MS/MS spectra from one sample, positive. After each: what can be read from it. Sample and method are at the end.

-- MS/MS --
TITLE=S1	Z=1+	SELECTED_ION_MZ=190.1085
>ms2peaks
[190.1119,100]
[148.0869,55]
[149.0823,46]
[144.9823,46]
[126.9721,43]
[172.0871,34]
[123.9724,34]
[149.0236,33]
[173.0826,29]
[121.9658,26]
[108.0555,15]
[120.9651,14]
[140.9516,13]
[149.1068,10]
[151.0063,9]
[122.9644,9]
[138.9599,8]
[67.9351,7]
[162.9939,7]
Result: Mass differences fit NH3 to 173.0826. Formula: undetermined. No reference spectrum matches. Retention 8.4 min.

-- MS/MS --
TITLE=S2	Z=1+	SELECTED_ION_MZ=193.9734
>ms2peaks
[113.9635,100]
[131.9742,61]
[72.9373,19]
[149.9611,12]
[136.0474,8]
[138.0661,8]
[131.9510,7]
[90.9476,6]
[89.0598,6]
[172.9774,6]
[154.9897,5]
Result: Likely inorganic or metal-containing ion. Retention 4.6 min.

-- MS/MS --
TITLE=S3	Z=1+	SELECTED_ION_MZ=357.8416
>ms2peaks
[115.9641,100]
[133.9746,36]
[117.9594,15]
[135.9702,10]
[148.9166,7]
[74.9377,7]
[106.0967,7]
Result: Likely inorganic or metal-containing ion. Retention 8.0 min.

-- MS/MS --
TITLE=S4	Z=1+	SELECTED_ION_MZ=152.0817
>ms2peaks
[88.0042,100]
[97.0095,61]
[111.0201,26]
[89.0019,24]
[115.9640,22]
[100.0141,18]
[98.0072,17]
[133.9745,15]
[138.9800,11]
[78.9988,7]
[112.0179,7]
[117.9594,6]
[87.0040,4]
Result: Tentative composition C7H10N3O+. The call may need more than this one scan. Much of the strong signal is not assigned to this ion. Retention 7.4 min.

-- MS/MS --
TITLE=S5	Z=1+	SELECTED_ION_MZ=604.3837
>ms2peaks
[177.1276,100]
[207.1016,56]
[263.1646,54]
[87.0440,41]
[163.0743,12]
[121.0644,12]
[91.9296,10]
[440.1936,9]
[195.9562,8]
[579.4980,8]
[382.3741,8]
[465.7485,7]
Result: [M+NH4]+ of C34H50O8; best candidate, uncertain: Cc1cc(CCC(=O)OCCOCCOCCOC(=O)CCc2cc(C)c(O)c(C(C)(C)C)c2)cc(C(C)(C)C)c1O. Retention 7.1 min.
Annotated peaks: 87.0440 C4H7O2+; 121.0644 C8H9O+; 177.1276 C12H17O+; 207.1016 C12H15O3+; 263.1646 C16H23O3+
Ranked candidates for C34H50O8 [M+NH4]+: Cc1cc(CCC(=O)OCCOCCOCCOC(=O)CCc2cc(C)c(O)c(C(C)(C)C)c2)cc(C(C)(C)C)c1O 55%; something else 45%

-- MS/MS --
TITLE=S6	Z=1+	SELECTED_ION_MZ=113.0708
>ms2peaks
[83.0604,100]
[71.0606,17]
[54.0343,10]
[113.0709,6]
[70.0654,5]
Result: Likely formula C5H8N2O ([M+H]+, ion C5H9N2O+). Retention 8.8 min.
Annotated peaks: 54.0343 C3H4N+; 70.0654 C4H8N+; 71.0606 C3H7N2+; 83.0604 C4H7N2+; 113.0709 C5H9N2O+ (precursor)

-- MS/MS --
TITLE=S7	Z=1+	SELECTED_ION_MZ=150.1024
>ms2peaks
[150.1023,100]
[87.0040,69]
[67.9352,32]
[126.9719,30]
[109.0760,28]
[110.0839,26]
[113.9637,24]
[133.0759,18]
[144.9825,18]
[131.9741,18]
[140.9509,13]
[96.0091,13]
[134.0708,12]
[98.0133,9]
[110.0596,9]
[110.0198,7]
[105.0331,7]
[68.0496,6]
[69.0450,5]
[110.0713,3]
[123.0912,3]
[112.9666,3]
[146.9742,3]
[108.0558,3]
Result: Tentative composition C8H12N3+. This ion alone may not settle the call. Retention 8.5 min.

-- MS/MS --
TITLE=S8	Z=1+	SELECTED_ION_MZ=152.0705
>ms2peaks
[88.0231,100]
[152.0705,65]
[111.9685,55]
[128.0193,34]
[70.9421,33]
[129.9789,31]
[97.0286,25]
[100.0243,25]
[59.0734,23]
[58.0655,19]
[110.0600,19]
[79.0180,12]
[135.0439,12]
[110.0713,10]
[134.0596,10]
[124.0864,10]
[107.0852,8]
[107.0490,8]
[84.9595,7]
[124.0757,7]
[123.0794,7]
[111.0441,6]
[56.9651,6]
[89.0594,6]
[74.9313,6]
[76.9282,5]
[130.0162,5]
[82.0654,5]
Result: Composition C8H10NO2+; not identified further. Retention 2.5 min.

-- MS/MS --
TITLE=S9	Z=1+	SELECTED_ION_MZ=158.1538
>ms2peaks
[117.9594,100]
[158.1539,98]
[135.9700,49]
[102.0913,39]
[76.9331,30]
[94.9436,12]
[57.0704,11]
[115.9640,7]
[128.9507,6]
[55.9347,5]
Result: Likely formula C9H19NO ([M+H]+, ion C9H20NO+). Much of the strong signal is not assigned to this ion. Retention 7.5 min.

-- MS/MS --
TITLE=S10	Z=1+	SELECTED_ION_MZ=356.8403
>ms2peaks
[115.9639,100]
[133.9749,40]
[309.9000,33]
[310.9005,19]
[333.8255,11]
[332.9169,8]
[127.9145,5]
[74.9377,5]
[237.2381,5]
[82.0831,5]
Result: Likely inorganic or metal-containing ion. Retention 8.1 min.

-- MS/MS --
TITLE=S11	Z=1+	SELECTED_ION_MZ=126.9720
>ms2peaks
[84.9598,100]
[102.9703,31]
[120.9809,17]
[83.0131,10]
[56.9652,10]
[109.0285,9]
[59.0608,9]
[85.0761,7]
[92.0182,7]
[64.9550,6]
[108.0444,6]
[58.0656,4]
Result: Likely inorganic or metal-containing ion. Retention 6.7 min.

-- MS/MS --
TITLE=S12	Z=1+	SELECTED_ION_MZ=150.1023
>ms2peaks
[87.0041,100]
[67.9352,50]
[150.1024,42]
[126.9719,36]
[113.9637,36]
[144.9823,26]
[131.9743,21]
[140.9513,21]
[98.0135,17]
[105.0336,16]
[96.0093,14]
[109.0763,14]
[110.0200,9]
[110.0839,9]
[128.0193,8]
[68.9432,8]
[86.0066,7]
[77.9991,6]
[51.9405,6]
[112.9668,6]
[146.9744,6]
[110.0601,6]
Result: Tentative composition C8H12N3+. The call may need more than this one scan. Much of the strong signal is not assigned to this ion. Retention 7.4 min.

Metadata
Acquired on: Q Exactive
Run type: blank
Method: C18 RP-UHPLC Q Exactive positive
Study: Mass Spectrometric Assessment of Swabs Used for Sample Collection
